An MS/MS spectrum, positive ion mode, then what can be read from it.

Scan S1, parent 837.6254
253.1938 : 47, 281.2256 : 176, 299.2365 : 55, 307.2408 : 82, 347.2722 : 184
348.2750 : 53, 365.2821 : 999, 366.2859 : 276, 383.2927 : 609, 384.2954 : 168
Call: Best ion formula, uncertain: C52H85O8+. Another ion of the same compound would help confirm this. Confidence 0.86. tR 331 s.
Peak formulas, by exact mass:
  253.1938 C19H25+
  281.2256 C21H29+
  299.2365 C21H31O+
  307.2408 C23H31+
  347.2722 C26H35+
  365.2821 C26H37O+
  383.2927 C26H39O2+

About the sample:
Source given for the study: animalia
MS platform: maXis
Preparation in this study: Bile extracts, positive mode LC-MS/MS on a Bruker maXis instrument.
Method: positive mode LC-MS/MS, maXis
Material: bile
Project: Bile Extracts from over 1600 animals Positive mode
